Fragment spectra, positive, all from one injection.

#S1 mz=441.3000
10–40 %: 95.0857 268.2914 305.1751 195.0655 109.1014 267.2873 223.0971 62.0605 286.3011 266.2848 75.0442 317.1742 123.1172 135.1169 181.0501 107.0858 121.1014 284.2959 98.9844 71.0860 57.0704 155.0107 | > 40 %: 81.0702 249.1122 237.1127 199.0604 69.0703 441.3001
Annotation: C28H41O4+; most likely C28H40O4 as [M+H]+. No structure assigned. This scan alone may not settle the call. Retention time: 386 s.
Fragment ions: 441.3001 precursor | 317.1742 C19H25O4+ | 305.1751 C18H25O4+ | 249.1122 C14H17O4+ | 237.1127 C13H17O4+ | 223.0971 C12H15O4+ | 195.0655 C10H11O4+ | 181.0501 C9H9O4+ | 135.1169 C10H15+ | 123.1172 C9H15+ | 121.1014 C9H13+ | 109.1014 C8H13+ | 107.0858 C8H11+ | 95.0857 C7H11+ | 81.0702 C6H9+ | 75.0442 C3H7O2+ | 71.0860 C5H11+ | 69.0703 C5H9+ | 57.0704 C4H9+
Ranked candidates for C28H40O4 [M+H]+: CC(C)=CCCC(C)=CCC1(CC=C(C)C)C(=O)C(CC=C(C)C)=C(O)C(C(=O)O)=C1C: 0.04 | CC(=O)C1=C(O)C2(CC=C(C)C)CC(CC=C(C)C)C(C)(C)C(CC=C(C)C)(C1=O)C2=O: 0.03 | CC(C)=CCC(=O)C1=C(O)C2(C)CC(CC=C(C)C)C(C)(C)C(CC=C(C)C)(C1=O)C2=O: 0.03 | CC(=O)c1c(O)cc(OCC=C(C)CCC=C(C)C)c(CC=C(C)CCC=C(C)C)c1O: 0.03 | not listed: 0.87

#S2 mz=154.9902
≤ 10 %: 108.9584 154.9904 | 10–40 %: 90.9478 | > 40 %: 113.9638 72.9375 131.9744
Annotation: Likely inorganic or metal-containing ion. Retention time: 386 s.

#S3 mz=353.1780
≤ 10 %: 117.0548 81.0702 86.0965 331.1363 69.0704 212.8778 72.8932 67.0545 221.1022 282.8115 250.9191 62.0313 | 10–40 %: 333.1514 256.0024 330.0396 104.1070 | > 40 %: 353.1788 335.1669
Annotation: Precursor loses H2O to 335.1669. Fragments with one fitting formula: 117.0548 C5H9O3+, 104.1070 C5H14NO+, 86.0965 C5H12N+, 81.0702 C6H9+, 69.0704 C5H9+, 67.0545 C5H7+. Retention time: 386 s.

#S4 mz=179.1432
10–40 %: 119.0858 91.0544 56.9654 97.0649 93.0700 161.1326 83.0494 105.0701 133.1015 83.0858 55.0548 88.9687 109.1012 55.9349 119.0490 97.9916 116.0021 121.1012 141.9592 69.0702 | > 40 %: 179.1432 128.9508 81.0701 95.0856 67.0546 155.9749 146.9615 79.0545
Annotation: Composition C12H19O+; not identified further. Retention time: 388 s.
Fragment ions: 179.1432 precursor | 161.1326 C12H17+ | 133.1015 C10H13+ | 121.1012 C9H13+ | 119.0858 C9H11+ | 109.1012 C8H13+ | 105.0701 C8H9+ | 97.0649 C6H9O+ | 95.0856 C7H11+ | 93.0700 C7H9+ | 91.0544 C7H7+ | 83.0858 C6H11+ | 83.0494 C5H7O+ | 81.0701 C6H9+ | 79.0545 C6H7+ | 69.0702 C5H9+ | 67.0546 C5H7+ | 55.0548 C4H7+

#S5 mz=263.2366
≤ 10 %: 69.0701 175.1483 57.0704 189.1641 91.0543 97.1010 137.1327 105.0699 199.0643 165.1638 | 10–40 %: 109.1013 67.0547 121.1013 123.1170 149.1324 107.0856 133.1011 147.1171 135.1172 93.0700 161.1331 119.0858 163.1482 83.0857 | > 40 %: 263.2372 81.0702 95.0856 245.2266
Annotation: Composition C18H31O+; not identified further. Likely class: Fatty Acyls. Retention time: 388 s.
Fragment ions: 263.2372 precursor | 245.2266 C18H29+ | 189.1641 C14H21+ | 175.1483 C13H19+ | 165.1638 C12H21+ | 163.1482 C12H19+ | 161.1331 C12H17+ | 149.1324 C11H17+ | 147.1171 C11H15+ | 137.1327 C10H17+ | 135.1172 C10H15+ | 133.1011 C10H13+ | 123.1170 C9H15+ | 121.1013 C9H13+ | 119.0858 C9H11+ | 109.1013 C8H13+ | 107.0856 C8H11+ | 105.0699 C8H9+ | 97.1010 C7H13+ | 95.0856 C7H11+ | 93.0700 C7H9+ | 91.0543 C7H7+ | 83.0857 C6H11+ | 81.0702 C6H9+ | 69.0701 C5H9+ | 67.0547 C5H7+ | 57.0704 C4H9+

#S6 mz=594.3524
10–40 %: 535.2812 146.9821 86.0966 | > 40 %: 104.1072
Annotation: A weak lead: LPC 22:4, C30H54NO7P, [M+Na]+. Retention time: 389 s.
Fragment ions: 535.2812 C27H45NaO7P+ | 146.9821 C2H5NaO4P+ | 104.1072 C5H14NO+ | 86.0966 C5H12N+

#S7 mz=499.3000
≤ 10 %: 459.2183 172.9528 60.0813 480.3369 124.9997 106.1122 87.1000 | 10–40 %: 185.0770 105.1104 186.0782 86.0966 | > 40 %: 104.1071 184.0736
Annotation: Fragments with one fitting formula: 104.1071 C5H14NO+, 86.0966 C5H12N+, 60.0813 C3H10N+. Retention time: 389 s.

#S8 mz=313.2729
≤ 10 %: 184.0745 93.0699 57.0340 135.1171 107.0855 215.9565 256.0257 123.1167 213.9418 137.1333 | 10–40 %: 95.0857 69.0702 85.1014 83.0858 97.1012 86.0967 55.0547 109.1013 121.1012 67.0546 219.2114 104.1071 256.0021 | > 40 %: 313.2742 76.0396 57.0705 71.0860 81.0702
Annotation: Fragments with one fitting formula: 137.1333 C10H17+, 123.1167 C9H15+, 109.1013 C8H13+, 107.0855 C8H11+, 104.1071 C5H14NO+, 97.1012 C7H13+, 95.0857 C7H11+, 93.0699 C7H9+, 86.0967 C5H12N+, 85.1014 C6H13+, 83.0858 C6H11+, 81.0702 C6H9+, 76.0396 C2H6NO2+, 71.0860 C5H11+, 69.0702 C5H9+, 67.0546 C5H7+, 57.0705 C4H9+, 57.0340 C3H5O+, 55.0547 C4H7+. Retention time: 390 s.

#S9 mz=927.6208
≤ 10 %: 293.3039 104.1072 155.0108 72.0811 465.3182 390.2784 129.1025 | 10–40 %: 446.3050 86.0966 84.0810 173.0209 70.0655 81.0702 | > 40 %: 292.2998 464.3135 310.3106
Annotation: Ion formula probably C46H93N2O12P2+. Retention time: 391 s.
Fragment ions: 464.3135 C23H47NO6P+ | 310.3106 C20H40NO+ | 292.2998 C20H38N+ | 173.0209 C3H10O6P+ | 155.0108 C3H8O5P+ | 129.1025 C6H13N2O+ | 104.1072 C5H14NO+ | 86.0966 C5H12N+ | 84.0810 C5H10N+ | 81.0702 C6H9+ | 72.0811 C4H10N+ | 70.0655 C4H8N+

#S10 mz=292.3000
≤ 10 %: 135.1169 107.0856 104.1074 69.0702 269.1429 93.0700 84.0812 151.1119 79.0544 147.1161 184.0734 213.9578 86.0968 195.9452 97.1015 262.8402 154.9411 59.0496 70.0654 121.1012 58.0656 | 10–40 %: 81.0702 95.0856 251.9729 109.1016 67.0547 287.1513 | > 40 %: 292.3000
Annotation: Ion formula probably C20H38N+. Retention time: 391 s.
Fragment ions: 292.3000 precursor | 147.1161 C11H15+ | 135.1169 C10H15+ | 121.1012 C9H13+ | 109.1016 C8H13+ | 107.0856 C8H11+ | 97.1015 C7H13+ | 95.0856 C7H11+ | 93.0700 C7H9+ | 86.0968 C5H12N+ | 84.0812 C5H10N+ | 81.0702 C6H9+ | 79.0544 C6H7+ | 70.0654 C4H8N+ | 69.0702 C5H9+ | 67.0547 C5H7+ | 58.0656 C3H8N+
Ranked candidates for C20H37N [M+H]+: N,N-dimethyloctadeca-9,12,15-trien-1-amine, CCC=CCC=CCC=CCCCCCCCCN(C)C: 0.05 | CC(C)C1CCC2C(CCC3C(C)(CN)CCCC23C)C1: 0.04 | 2,2,6,6-tetramethyl-4-undec-10-enylidenepiperidine, C=CCCCCCCCCC=C1CC(C)(C)NC(C)(C)C1: 0.03 | not listed: 0.88

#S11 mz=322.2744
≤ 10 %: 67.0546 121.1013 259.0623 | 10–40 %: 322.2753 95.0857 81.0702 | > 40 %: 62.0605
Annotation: A weak lead: NAE 18:3, C20H35NO2, [M+H]+. Retention time: 392 s.
Fragment ions: 322.2753 precursor | 121.1013 C9H13+ | 95.0857 C7H11+ | 81.0702 C6H9+ | 67.0546 C5H7+ | 62.0605 C2H8NO+

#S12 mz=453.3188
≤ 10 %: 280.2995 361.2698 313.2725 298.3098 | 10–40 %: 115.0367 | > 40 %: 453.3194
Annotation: C24H46NaO6+; most likely C24H46O6 as [M+Na]+. No structure assigned. This scan alone may not settle the call. Retention time: 392 s.
Fragment ions: 453.3194 precursor | 115.0367 C3H8NaO3+

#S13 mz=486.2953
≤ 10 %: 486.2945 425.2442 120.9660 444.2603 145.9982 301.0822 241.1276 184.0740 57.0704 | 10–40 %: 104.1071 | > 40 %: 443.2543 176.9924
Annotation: Likely the lipid LPE O-18:2 (C23H46NO6P, [M+Na]+). Retention time: 394 s.
Fragment ions: 486.2945 precursor | 443.2543 C21H41NaO6P+ | 425.2442 C21H39NaO5P+ | 301.0822 C11H19NaO6P+ | 176.9924 C3H7NaO5P+ | 145.9982 C2H6NNaO3P+ | 104.1071 C5H14NO+ | 57.0704 C4H9+

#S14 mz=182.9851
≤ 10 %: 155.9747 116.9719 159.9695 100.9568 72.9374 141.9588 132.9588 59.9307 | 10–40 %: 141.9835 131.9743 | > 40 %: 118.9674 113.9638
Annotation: Likely inorganic or metal-containing ion. Retention time: 395 s.

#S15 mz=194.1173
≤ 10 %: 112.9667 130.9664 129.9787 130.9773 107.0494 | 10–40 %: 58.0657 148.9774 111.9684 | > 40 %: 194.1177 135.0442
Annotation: C11H16NO2+; most likely C11H16NO2 as [M]+. No structure assigned. Retention time: 396 s.
Fragment ions: 194.1177 precursor | 135.0442 C8H7O2+ | 107.0494 C7H7O+ | 58.0657 C3H8N+
Ranked candidates for C11H16NO2 [M]+: (4-carboxyphenyl)methyl-trimethylazanium, C[N+](C)(C)Cc1ccc(C(=O)O)cc1: 0.51 | not listed: 0.49

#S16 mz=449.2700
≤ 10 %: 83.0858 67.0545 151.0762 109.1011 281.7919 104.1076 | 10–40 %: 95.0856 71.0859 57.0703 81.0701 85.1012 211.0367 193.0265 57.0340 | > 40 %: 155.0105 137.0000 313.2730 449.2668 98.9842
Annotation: Fragments with one fitting formula: 95.0856 C7H11+, 85.1012 C6H13+, 83.0858 C6H11+, 81.0701 C6H9+, 71.0859 C5H11+, 67.0545 C5H7+, 57.0703 C4H9+, 57.0340 C3H5O+. Retention time: 396 s.

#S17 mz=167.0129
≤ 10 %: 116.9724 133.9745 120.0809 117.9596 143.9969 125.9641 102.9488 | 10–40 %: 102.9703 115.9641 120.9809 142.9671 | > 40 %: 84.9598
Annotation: Likely inorganic or metal-containing ion. Retention time: 397 s.

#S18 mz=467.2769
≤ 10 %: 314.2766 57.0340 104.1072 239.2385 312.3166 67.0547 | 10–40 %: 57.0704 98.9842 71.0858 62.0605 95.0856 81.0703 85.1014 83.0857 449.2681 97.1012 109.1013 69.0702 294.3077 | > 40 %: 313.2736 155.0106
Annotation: Ion formula probably C22H44O8P+. Retention time: 398 s.
Fragment ions: 449.2681 C22H42O7P+ | 313.2736 C19H37O3+ | 155.0106 C3H8O5P+ | 109.1013 C8H13+ | 98.9842 H4O4P+ | 97.1012 C7H13+ | 95.0856 C7H11+ | 85.1014 C6H13+ | 83.0857 C6H11+ | 81.0703 C6H9+ | 71.0858 C5H11+ | 69.0702 C5H9+ | 67.0547 C5H7+ | 57.0704 C4H9+ | 57.0340 C3H5O+

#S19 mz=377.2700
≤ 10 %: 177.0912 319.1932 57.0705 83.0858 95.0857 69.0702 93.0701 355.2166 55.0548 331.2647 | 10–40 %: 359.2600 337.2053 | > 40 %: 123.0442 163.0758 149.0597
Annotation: C23H37O4+; most likely C23H36O4 as [M+H]+. No structure assigned. Retention time: 398 s.
Fragment ions: 331.2647 C22H35O2+ | 177.0912 C11H13O2+ | 163.0758 C10H11O2+ | 149.0597 C9H9O2+ | 123.0442 C7H7O2+ | 95.0857 C7H11+ | 93.0701 C7H9+ | 83.0858 C6H11+ | 69.0702 C5H9+ | 57.0705 C4H9+ | 55.0548 C4H7+

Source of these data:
Organism or sample type: Mus musculus
Acquired on: Q Exactive
Extract: methanol-water (1:1)
Material: colon
Method: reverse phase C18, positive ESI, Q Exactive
Study: ABX 3D Mouse Plates 1-16
Tags: 3DMouse
MassIVE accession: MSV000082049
